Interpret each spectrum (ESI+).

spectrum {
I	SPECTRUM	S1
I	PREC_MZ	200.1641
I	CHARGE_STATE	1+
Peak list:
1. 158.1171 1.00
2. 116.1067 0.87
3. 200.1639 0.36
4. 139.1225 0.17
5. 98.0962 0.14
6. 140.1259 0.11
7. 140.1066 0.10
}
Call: Likely formula C11H21NO2 ([M+H]+, ion C11H22NO2+). RT 18.0 min.
Fragment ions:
  98.0962 C6H12N+
  116.1067 C6H14NO+ (C5H8O lost)
  140.1066 C8H14NO+ (C3H8O lost)
  158.1171 C8H16NO2+ (C3H6 lost)
  200.1639 C11H22NO2+ precursor

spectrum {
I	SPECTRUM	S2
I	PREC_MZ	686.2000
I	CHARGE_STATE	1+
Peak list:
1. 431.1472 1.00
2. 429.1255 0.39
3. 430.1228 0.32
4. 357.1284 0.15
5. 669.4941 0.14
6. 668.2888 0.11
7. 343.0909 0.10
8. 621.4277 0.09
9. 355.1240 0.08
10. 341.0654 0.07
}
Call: Reads as siloxane background ion. A better scan would help confirm this. RT 17.2 min.

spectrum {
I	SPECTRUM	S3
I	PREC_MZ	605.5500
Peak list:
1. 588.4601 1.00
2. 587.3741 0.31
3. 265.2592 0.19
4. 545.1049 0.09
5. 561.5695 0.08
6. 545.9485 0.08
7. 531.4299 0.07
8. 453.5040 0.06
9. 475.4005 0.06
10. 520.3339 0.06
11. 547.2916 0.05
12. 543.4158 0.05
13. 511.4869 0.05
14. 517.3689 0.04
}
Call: Composition C39H73O4+; not identified further. A better scan would help confirm this. Some main peaks are unassigned, so the spectrum may be mixed. RT 18.2 min.

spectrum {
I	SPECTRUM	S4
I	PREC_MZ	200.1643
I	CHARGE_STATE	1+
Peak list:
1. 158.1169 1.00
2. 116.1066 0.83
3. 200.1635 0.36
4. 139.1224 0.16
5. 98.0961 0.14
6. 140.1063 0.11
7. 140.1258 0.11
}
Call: Likely formula C11H21NO2 ([M+H]+, ion C11H22NO2+). RT 17.0 min.
Fragment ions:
  98.0961 C6H12N+
  116.1066 C6H14NO+ (C5H8O lost)
  140.1063 C8H14NO+ (C3H8O lost)
  158.1169 C8H16NO2+ (C3H6 lost)
  200.1635 C11H22NO2+ precursor

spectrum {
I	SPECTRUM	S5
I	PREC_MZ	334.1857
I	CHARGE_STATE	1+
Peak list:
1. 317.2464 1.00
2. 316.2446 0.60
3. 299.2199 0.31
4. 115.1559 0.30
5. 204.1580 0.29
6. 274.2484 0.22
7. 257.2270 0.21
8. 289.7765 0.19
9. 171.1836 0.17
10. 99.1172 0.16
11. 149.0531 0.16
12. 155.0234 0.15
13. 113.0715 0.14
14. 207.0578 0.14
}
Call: Low-mass fragments fit 171.1836 C10H23N2+, 113.0715 C5H9N2O+, 99.1172 C7H15+. RT 18.0 min.

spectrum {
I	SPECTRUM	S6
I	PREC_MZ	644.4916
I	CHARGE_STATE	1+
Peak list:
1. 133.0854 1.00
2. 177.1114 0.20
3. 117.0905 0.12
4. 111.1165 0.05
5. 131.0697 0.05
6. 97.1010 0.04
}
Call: [M+NH4]+ of C32H66O11; a weak lead is CCCCCCCCCCCCOCCOCCOCCOCCOCCOCCOCCOCCOCCOCCO or something close to it. Class: Organooxygen compounds. A better scan would help confirm this. RT 17.6 min.
Fragment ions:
  97.1010 C7H13+
  111.1165 C8H15+
  117.0905 C6H13O2+
  131.0697 C6H11O3+
  133.0854 C6H13O3+
  177.1114 C8H17O4+
Ranked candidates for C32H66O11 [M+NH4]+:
  64% CCCCCCCCCCCCOCCOCCOCCOCCOCCOCCOCCOCCOCCOCCO
  36% not listed

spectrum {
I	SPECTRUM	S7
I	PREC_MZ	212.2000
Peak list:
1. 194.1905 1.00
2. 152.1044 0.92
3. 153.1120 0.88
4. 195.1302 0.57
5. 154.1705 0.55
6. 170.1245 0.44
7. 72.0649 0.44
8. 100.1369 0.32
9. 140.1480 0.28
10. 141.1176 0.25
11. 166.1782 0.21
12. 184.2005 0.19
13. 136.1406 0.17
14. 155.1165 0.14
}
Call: Ion formula probably C13H26NO+. Some main peaks are unassigned, so the spectrum may be mixed. RT 18.3 min.

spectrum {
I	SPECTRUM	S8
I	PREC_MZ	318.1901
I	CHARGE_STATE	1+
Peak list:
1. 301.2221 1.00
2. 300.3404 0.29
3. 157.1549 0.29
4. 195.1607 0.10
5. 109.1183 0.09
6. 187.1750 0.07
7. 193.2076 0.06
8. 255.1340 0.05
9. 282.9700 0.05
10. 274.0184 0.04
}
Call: Composition C15H28NO6+; not identified further. A better scan would help confirm this. Some main peaks are unassigned, so the spectrum may be mixed. RT 17.3 min.

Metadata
Source: Homo sapiens
Instrument: LTQ Orbitrap Velos
Time: 36 h
Material: primary lung fibroblasts
Treatment: icMERS-CoV infection
Method: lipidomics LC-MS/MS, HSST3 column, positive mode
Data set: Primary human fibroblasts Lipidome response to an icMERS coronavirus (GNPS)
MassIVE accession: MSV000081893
